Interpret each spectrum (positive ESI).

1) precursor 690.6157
184.024 (3), 366.430 (2), 369.338 (100, C26H43N+•), 549.713 (3), 630.624 (5), 631.579 (4), 632.643 (6), 648.573 (3), 654.774 (3), 655.845 (2), 658.660 (2), 672.577 (34), 673.621 (24)
Interpretation: Tentative composition C47H80NO2+. Observed at 72.3 min.

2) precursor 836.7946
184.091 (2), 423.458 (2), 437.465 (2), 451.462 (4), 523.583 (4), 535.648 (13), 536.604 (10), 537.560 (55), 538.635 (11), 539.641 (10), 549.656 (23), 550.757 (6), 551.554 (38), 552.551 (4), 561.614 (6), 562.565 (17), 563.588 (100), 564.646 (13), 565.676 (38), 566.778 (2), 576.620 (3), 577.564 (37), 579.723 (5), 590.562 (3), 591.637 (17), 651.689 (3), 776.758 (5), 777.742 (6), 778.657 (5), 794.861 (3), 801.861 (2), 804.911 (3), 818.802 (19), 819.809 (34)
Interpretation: Tentative composition C53H104NO5+. What was isolated is the M+2 isotope of that ion. Observed at 71.9 min.

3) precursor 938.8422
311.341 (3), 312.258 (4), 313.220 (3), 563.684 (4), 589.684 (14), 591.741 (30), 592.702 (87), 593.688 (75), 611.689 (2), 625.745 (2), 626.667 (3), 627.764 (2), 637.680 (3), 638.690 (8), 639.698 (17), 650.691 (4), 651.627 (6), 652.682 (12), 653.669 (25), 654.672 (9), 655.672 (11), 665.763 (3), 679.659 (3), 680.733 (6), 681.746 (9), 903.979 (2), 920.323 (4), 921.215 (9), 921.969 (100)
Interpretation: Tentative composition C61H110NO5+. What was isolated is the M+2 isotope of that ion. Observed at 72.2 min.

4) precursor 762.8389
184.074 (2), 185.077 (1), 450.504 (1, C31H64N+), 492.552 (1, C34H70N+), 506.567 (10, C35H72N+), 507.569 (3), 510.562 (1, C34H72NO+), 534.598 (5, C37H76N+), 535.602 (2), 744.835 (4, C52H106N+ (loss of H2O)), 745.838 (2), 762.844 (100, precursor)
Interpretation: Tentatively hexadecyl-hydroxy-dioctadecylazanium, CCCCCCCCCCCCCCCCCC[N+](O)(CCCCCCCCCCCCCCCC)CCCCCCCCCCCCCCCCCC or a related isomer (C52H108NO, [M]+). Observed at 72.1 min.
Structure candidates for C52H108NO [M]+, most likely first: hexadecyl-hydroxy-dioctadecylazanium, CCCCCCCCCCCCCCCCCC[N+](O)(CCCCCCCCCCCCCCCC)CCCCCCCCCCCCCCCCCC, p=0.69; other, p=0.31

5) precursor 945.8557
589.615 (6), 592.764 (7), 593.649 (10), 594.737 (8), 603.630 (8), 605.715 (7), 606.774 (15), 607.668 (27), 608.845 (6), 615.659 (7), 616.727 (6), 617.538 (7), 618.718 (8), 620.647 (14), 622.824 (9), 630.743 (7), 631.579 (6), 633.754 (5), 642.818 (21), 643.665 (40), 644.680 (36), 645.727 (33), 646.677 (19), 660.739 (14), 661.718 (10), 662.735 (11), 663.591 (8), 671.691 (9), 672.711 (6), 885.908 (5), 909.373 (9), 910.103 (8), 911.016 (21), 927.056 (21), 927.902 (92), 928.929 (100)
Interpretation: Tentative composition C59H113N2O6+. Another ion of the same compound would help confirm this. Observed at 71.9 min.

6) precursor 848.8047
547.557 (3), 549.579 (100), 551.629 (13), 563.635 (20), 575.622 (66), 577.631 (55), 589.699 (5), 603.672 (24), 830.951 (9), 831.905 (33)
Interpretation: Tentative composition C54H106NO5+. This scan alone may not settle the call. Observed at 72.2 min.

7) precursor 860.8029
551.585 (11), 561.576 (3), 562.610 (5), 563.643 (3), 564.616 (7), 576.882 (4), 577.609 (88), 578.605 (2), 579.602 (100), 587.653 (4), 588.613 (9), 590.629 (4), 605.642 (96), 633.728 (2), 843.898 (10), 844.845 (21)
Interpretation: Tentative composition C55H106NO5+. This scan alone may not settle the call. Observed at 71.9 min.

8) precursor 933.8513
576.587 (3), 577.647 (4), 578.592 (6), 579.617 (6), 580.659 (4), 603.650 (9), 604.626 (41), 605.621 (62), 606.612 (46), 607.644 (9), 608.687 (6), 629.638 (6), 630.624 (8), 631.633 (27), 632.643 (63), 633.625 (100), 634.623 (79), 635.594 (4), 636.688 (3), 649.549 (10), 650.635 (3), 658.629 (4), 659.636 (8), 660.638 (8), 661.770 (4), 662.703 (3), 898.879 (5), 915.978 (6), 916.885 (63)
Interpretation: Tentative composition C58H113N2O6+. This scan alone may not settle the call. Observed at 72.1 min.

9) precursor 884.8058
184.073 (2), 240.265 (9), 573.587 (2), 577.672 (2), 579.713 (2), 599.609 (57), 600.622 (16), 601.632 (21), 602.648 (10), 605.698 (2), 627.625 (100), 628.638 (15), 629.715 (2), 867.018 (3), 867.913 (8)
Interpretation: Tentative composition C55H107NNaO5+. Another ion of the same compound would help confirm this. Observed at 72.2 min.

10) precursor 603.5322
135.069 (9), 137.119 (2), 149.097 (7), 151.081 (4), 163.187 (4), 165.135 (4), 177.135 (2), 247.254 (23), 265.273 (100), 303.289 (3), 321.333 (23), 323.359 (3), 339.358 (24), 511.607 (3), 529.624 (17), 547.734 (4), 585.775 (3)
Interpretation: Tentative composition C39H71O4+. Some main peaks are unassigned, so the spectrum may be mixed. Observed at 72.0 min.

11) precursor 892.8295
551.640 (3), 563.631 (3), 565.649 (11), 577.666 (20, C41H85+), 579.645 (30, C40H83O+), 591.680 (100, C42H87+), 593.625 (57, C40H81O2+), 605.632 (62), 607.644 (4), 619.647 (44), 633.671 (3), 875.859 (11)
Interpretation: Tentative composition C56H110NO6+. Observed at 72.2 min.

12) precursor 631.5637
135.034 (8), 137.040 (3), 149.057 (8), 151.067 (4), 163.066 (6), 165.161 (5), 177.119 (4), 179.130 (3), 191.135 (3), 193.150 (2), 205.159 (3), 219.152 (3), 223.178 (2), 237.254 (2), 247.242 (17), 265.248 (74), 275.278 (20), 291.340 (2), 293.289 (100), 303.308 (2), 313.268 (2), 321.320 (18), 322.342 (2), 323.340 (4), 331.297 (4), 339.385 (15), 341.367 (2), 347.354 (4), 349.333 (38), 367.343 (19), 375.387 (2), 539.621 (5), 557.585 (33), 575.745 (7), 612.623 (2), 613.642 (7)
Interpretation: Tentative composition C41H75O4+. Observed at 72.0 min.

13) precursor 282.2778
95.085 (9, C7H11+), 97.065 (4, C6H9O+), 97.101 (15, C7H13+), 100.076 (7, C5H10NO+), 107.085 (3, C8H11+), 109.101 (8, C8H13+), 111.081 (6, C7H11O+), 111.117 (11, C8H15+), 114.091 (12, C6H12NO+), 121.101 (7, C9H13+), 123.117 (5, C9H15+), 125.096 (6, C8H13O+), 125.133 (4, C9H17+), 128.107 (10, C7H14NO+), 135.117 (12, C10H15+), 137.133 (3, C10H17+), 139.112 (6, C9H15O+), 142.123 (7, C8H16NO+), 149.133 (12, C11H17+), 151.148 (3, C11H19+), 153.128 (4, C10H17O+), 156.138 (5, C9H18NO+), 163.148 (8), 165.164 (3, C12H21+), 167.143 (3, C11H19O+), 170.154 (5, C10H20NO+), 177.164 (6), 181.159 (3, C12H21O+), 184.170 (4, C11H22NO+ (loss of C7H14)), 191.180 (5), 198.186 (4, C12H24NO+ (loss of C6H12)), 212.201 (4, C13H26NO+ (loss of C5H10)), 226.217 (3, C14H28NO+ (loss of C4H8)), 247.242 (38, C18H31+ (loss of H2O + NH3)), 265.253 (32, C18H33O+ (loss of NH3)), 282.279 (100, precursor)
Interpretation: Tentatively the lipid FA 18:1 amide (C18H35NO, [M+H]+). Observed at 72.1 min.

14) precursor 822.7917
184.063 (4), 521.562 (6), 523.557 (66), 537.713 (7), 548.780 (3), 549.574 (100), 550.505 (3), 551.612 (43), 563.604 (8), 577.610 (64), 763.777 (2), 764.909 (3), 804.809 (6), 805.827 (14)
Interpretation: Tentative composition C52H104NO5+. This scan alone may not settle the call. Observed at 72.1 min.

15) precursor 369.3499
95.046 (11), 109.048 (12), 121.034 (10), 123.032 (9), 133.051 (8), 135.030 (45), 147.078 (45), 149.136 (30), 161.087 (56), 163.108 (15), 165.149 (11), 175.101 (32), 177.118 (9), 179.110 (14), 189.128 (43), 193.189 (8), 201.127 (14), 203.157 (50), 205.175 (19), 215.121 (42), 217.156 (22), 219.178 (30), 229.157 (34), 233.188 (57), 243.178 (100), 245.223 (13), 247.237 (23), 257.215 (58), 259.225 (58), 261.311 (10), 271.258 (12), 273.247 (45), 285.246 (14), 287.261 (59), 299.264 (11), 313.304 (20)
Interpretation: Composition C27H45+; not identified further. This scan alone may not settle the call. Some main peaks are unassigned, so the spectrum may be mixed. Observed at 72.3 min.

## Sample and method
Source: Homo sapiens
Instrument: LTQ Orbitrap Velos
Treatment: icMERS-CoV infection
Time: 12 hours
Material: Calu-3 2B4 cells
Method: lipidomics, positive mode
Project: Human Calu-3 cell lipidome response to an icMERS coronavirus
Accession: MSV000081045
